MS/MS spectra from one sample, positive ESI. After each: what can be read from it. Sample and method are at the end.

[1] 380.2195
380.220 (rel. 100) (precursor)
82.027 (rel. 53) (C2H5NNaO+)
74.097 (rel. 34) (C4H12N+)
321.183 (rel. 16) (C20H26NaO2+)
322.186 (rel. 6)
57.071 (rel. 4) (C4H9+)
332.666 (rel. 3)
80.948 (rel. 3)
Best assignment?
Ion formula probably C22H31NNaO3+. Confidence 0.61. tR 8.0 min.

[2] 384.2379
253.195 (rel. 100) (C19H25+)
74.097 (rel. 36)
197.133 (rel. 33) (C15H17+)
123.117 (rel. 27) (C9H15+)
254.198 (rel. 24)
107.086 (rel. 19) (C8H11+)
261.149 (rel. 18)
145.101 (rel. 14) (C11H13+)
133.101 (rel. 14) (C10H13+)
109.101 (rel. 14) (C8H13+)
Best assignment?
Ion formula probably C20H34NO6+. Confidence 0.79. tR 7.7 min.

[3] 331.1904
165.091 (rel. 100) (C10H13O2+)
285.184 (rel. 50)
243.138 (rel. 38) (C16H19O2+)
191.107 (rel. 27) (C12H15O2+)
74.097 (rel. 25)
225.127 (rel. 25) (C16H17O+)
95.086 (rel. 20) (C7H11+)
205.122 (rel. 18) (C13H17O2+)
220.828 (rel. 18)
203.106 (rel. 17) (C13H15O2+)
What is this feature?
Ion C20H27O4+, likely [M+H]+ of C20H26O4; structure open. Confidence 0.86. tR 7.9 min.

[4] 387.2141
95.086 (rel. 100) (C7H11+)
83.086 (rel. 70) (C6H11+)
74.097 (rel. 44)
55.055 (rel. 42) (C4H7+)
93.070 (rel. 29) (C7H9+)
105.070 (rel. 17) (C8H9+)
147.117 (rel. 16) (C11H15+)
67.055 (rel. 14) (C5H7+)
81.070 (rel. 13) (C6H9+)
69.070 (rel. 13) (C5H9+)
Identity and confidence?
Ion C21H32NaO5+, likely [M+Na]+ of C21H32O5; structure open. Confidence 0.82. tR 8.4 min.
Chance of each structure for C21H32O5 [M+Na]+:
- Tetrahydrocortisone, CC12CCC(O)CC1CCC1C2C(=O)CC2(C)C1CCC2(O)C(=O)CO: 0.09
- Tetrahydroaldosterone, CC12CCC(O)CC1CCC1C2C2CC3(C(O)O2)C(C(=O)CO)CCC13: 0.06
- Insignin A, CC(=O)C1COC(O)C2(O)C3CC=C4CC(O)CCC4(C)C3CCC12C: 0.04
- none of these: 0.81

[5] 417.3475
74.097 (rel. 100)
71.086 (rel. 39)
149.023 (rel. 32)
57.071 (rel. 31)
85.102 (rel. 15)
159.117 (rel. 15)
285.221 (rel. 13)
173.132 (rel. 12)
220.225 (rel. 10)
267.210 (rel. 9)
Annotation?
Small ions: 159.117 C12H15+, 85.102 C6H13+. No formula scored well. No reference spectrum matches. tR 8.1 min.

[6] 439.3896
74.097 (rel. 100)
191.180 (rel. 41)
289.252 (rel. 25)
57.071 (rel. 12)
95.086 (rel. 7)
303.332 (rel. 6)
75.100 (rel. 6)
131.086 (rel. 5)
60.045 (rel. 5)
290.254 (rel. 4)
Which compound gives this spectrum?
Small ions: 131.086 C10H11+, 95.086 C7H11+. No formula scored well. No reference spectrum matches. tR 7.8 min.

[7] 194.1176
194.117 (rel. 100) (precursor)
135.044 (rel. 96) (C8H7O2+)
58.066 (rel. 32) (C3H8N+)
95.050 (rel. 17) (C6H7O+)
167.070 (rel. 17)
170.973 (rel. 15)
109.959 (rel. 14)
141.970 (rel. 11)
136.047 (rel. 9)
95.086 (rel. 7) (C7H11+)
Which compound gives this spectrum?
Ion C11H16NO2+, likely [M+H]+ of C11H15NO2; structure open. Confidence 0.81. tR 8.0 min.

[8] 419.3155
74.097 (rel. 100)
71.086 (rel. 63) (C5H11+)
57.071 (rel. 47) (C4H9+)
149.023 (rel. 44) (C8H5O3+)
85.102 (rel. 32) (C6H13+)
90.977 (rel. 16)
80.948 (rel. 11)
112.100 (rel. 8)
150.027 (rel. 7)
286.942 (rel. 6)
What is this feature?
Composition C26H43O4+; not identified further. Likely class: Benzene and substituted derivatives. Confidence 1.00. tR 7.7 min.

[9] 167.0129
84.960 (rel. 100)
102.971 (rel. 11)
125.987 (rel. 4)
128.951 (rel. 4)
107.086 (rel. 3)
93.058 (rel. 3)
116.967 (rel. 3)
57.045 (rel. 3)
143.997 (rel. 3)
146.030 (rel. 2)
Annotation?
Likely inorganic or metal-containing ion. Confidence 0.80. tR 8.3 min.

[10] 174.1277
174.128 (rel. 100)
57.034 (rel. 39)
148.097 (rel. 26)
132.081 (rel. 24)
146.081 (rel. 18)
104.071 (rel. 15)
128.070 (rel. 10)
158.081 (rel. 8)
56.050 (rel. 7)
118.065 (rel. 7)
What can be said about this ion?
Ion formula probably C12H16N+. tR 8.2 min.

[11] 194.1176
194.117 (rel. 100) (precursor)
135.044 (rel. 89) (C8H7O2+)
58.066 (rel. 34) (C3H8N+)
170.974 (rel. 15)
141.970 (rel. 13)
109.101 (rel. 10) (C8H13+)
109.959 (rel. 9)
89.060 (rel. 8)
149.961 (rel. 8)
95.086 (rel. 7) (C7H11+)
Annotation?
Ion C11H16NO2+, likely [M+H]+ of C11H15NO2; structure open. Confidence 0.82. tR 8.4 min.

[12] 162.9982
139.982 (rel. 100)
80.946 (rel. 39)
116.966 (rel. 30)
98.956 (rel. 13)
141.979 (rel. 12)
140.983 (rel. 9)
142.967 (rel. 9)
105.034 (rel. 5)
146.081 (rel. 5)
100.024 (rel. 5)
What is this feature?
Likely inorganic or metal-containing ion. Confidence 0.80. tR 8.2 min.

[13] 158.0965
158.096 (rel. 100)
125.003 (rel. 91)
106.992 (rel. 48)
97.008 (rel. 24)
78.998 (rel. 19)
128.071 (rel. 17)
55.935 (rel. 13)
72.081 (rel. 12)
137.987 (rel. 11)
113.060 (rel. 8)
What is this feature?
No formula scored well. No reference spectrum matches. tR 8.0 min.

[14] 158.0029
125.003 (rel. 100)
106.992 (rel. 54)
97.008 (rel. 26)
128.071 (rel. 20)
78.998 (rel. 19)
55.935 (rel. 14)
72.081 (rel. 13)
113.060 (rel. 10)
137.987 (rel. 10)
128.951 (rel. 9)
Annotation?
No formula scored well. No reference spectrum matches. tR 8.0 min.

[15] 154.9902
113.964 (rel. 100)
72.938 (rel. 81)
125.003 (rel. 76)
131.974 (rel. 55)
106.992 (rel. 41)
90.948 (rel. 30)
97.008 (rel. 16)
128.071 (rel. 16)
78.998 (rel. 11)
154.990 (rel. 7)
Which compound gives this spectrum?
Probably not a sample metabolite as such: iron adduct ion, FeC4H7N2O+. Confidence 0.90. tR 8.3 min.

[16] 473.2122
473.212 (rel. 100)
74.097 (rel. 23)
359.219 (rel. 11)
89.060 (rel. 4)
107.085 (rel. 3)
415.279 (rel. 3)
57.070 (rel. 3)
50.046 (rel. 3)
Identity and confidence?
Small ions: 107.085 C8H11+, 89.060 C4H9O2+. Often a marker: 89.060 (polyethylene glycol unit); isomers are possible. No formula scored well. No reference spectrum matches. tR 8.4 min.

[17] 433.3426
74.097 (rel. 100) (C4H12N+)
255.211 (rel. 15) (C19H27+)
301.215 (rel. 14)
57.071 (rel. 12) (C4H9+)
218.771 (rel. 7)
302.219 (rel. 5)
147.117 (rel. 4) (C11H15+)
256.215 (rel. 4)
75.100 (rel. 4)
121.101 (rel. 4)
What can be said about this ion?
Ion formula probably C26H45N2O3+. Confidence 0.59. tR 8.1 min.

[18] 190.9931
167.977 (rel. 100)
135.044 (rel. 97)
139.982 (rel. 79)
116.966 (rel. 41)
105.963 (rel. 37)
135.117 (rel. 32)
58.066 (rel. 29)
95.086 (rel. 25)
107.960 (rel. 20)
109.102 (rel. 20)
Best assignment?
Likely inorganic or metal-containing ion. Confidence 0.80. tR 7.9 min.

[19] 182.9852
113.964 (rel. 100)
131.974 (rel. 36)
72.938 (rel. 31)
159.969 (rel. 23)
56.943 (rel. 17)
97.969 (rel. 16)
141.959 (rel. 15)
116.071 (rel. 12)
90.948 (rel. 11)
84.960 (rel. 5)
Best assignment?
Likely inorganic or metal-containing ion. Confidence 0.80. tR 8.2 min.

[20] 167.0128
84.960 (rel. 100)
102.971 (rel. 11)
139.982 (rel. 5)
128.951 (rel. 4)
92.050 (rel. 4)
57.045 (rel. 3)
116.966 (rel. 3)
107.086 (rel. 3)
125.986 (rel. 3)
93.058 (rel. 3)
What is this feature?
Likely inorganic or metal-containing ion. Confidence 0.80. tR 7.9 min.

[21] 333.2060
333.206 (rel. 100) (precursor)
74.097 (rel. 33)
269.190 (rel. 32) (C19H25O+)
121.065 (rel. 28) (C8H9O+)
107.086 (rel. 25) (C8H11+)
205.122 (rel. 24) (C13H17O2+)
147.080 (rel. 21) (C10H11O+)
119.086 (rel. 20) (C9H11+)
251.180 (rel. 20) (C19H23+)
109.101 (rel. 19) (C8H13+)
Annotation?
Composition C20H29O4+; not identified further. Confidence 1.00. tR 8.5 min.

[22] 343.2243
343.225 (rel. 100) (precursor)
74.097 (rel. 31)
205.158 (rel. 9) (C14H21O+)
80.948 (rel. 8)
217.158 (rel. 7)
69.071 (rel. 7) (C5H9+)
95.086 (rel. 7) (C7H11+)
163.147 (rel. 6) (C12H19+)
107.086 (rel. 6) (C8H11+)
121.102 (rel. 5) (C9H13+)
Which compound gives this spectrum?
Ion C20H32NaO3+, likely [M+Na]+ of C20H32O3; structure open. This ion alone may not settle the call. Confidence 0.74. tR 7.8 min.

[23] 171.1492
89.071 (rel. 100) (C3H9N2O+)
72.045 (rel. 94) (C3H6NO+)
171.149 (rel. 93) (precursor)
57.034 (rel. 50) (C3H5O+)
146.081 (rel. 30)
150.014 (rel. 30)
149.940 (rel. 30)
132.081 (rel. 29)
83.086 (rel. 27) (C6H11+)
122.020 (rel. 19)
Identity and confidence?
Ion C9H19N2O+, likely [M+H]+ of C9H18N2O; structure open. Confidence 0.71. tR 8.0 min.

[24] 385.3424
74.097 (rel. 100) (C4H12N+)
60.045 (rel. 20) (C2H6NO+)
57.070 (rel. 11) (C4H9+)
89.060 (rel. 8)
97.101 (rel. 6) (C7H13+)
81.070 (rel. 6) (C6H9+)
109.101 (rel. 6) (C8H13+)
83.086 (rel. 5) (C6H11+)
133.101 (rel. 5) (C10H13+)
95.086 (rel. 5) (C7H11+)
Identity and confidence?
Ion formula probably C22H45N2O3+. This ion alone may not settle the call. Confidence 0.76. tR 8.2 min.

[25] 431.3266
74.097 (rel. 100) (C4H12N+)
253.195 (rel. 51) (C19H25+)
299.200 (rel. 40) (C20H27O2+)
211.148 (rel. 15) (C16H19+)
57.071 (rel. 11) (C4H9+)
254.199 (rel. 11)
300.204 (rel. 10)
159.117 (rel. 6) (C12H15+)
60.045 (rel. 4) (C2H6NO+)
75.100 (rel. 4)
Annotation?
Ion formula probably C26H43N2O3+. Confidence 0.53. tR 8.0 min.

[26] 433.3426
74.097 (rel. 100) (C4H12N+)
301.216 (rel. 13) (C20H29O2+)
57.071 (rel. 12) (C4H9+)
109.101 (rel. 7) (C8H13+)
219.066 (rel. 6)
71.086 (rel. 5) (C5H11+)
60.045 (rel. 4) (C2H6NO+)
173.133 (rel. 4)
255.209 (rel. 4)
360.251 (rel. 4)
Which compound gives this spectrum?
Ion formula probably C26H45N2O3+. Confidence 0.59. tR 8.5 min.

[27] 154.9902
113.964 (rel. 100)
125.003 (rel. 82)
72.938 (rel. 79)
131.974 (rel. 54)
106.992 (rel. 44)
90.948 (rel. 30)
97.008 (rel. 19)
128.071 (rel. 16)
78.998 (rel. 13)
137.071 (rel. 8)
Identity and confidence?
Probably not a sample metabolite as such: iron adduct ion, FeC4H7N2O+. Confidence 0.90. tR 7.7 min.

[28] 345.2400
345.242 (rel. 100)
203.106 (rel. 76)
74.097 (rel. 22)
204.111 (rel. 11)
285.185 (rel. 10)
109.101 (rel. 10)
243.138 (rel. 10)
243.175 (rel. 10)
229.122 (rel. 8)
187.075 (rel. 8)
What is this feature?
Ion formula probably C20H34NaO3+. This scan alone may not settle the call. tR 8.1 min.

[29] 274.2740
274.274 (rel. 100) (precursor)
229.122 (rel. 31)
88.076 (rel. 16)
69.034 (rel. 10) (C4H5O+)
106.086 (rel. 9)
73.029 (rel. 9) (C3H5O2+)
256.264 (rel. 9) (C16H34NO+)
95.086 (rel. 9) (C7H11+)
70.066 (rel. 8)
57.070 (rel. 8) (C4H9+)
What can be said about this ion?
Ion formula probably C16H36NO2+. Confidence 0.86. tR 8.2 min.

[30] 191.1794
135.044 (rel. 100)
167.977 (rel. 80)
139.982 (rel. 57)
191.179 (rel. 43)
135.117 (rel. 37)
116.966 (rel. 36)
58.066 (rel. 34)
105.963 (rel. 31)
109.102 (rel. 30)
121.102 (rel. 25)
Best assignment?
Ion formula probably C14H23+. Some main peaks are unassigned, so the spectrum may be mixed. tR 8.2 min.

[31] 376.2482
74.097 (rel. 100) (C4H12N+)
271.205 (rel. 49)
201.164 (rel. 44) (C15H21+)
219.137 (rel. 31)
185.133 (rel. 29) (C14H17+)
334.238 (rel. 28) (C20H32NO3+)
173.133 (rel. 25) (C13H17+)
253.194 (rel. 19) (C19H25+)
71.050 (rel. 19) (C4H7O+)
299.198 (rel. 18)
Which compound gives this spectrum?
Ion C22H34NO4+, likely [M+H]+ of C22H33NO4; structure open. Confidence 0.84. tR 8.5 min.

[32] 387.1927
175.015 (rel. 100)
331.130 (rel. 74) (C17H19N2O5+)
83.050 (rel. 27) (C5H7O+)
71.050 (rel. 19) (C4H7O+)
57.071 (rel. 19) (C4H9+)
275.068 (rel. 17)
332.134 (rel. 14)
231.078 (rel. 13)
101.060 (rel. 10) (C5H9O2+)
176.019 (rel. 7)
Which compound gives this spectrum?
Ion formula probably C21H27N2O5+. Confidence 0.75. tR 7.6 min.

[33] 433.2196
74.097 (rel. 100)
83.086 (rel. 32) (C6H11+)
95.086 (rel. 30) (C7H11+)
55.055 (rel. 22) (C4H7+)
243.084 (rel. 15) (C9H16NaO6+)
71.086 (rel. 14) (C5H11+)
57.070 (rel. 14) (C4H9+)
105.070 (rel. 13) (C8H9+)
149.022 (rel. 13)
93.070 (rel. 11) (C7H9+)
What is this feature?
Ion formula probably C22H34NaO7+. This ion alone may not settle the call. Confidence 0.85. tR 8.4 min.

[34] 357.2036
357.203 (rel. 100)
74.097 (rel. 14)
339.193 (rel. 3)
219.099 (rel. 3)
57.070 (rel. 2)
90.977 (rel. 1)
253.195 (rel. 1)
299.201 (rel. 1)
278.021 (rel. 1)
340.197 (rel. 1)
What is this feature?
Composition C20H30NaO4+; not identified further. This scan alone may not settle the call. tR 8.2 min.

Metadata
Source given for the study: environmental samples
Acquired on: Q Exactive HF
Preparation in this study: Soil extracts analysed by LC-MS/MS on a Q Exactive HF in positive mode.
Sample metadata: material: forest soil; setting: forest; method: positive mode LC-MS/MS, Q Exactive HF
Project: Tuebingen Forest Soil Meta-Metabolome
Repository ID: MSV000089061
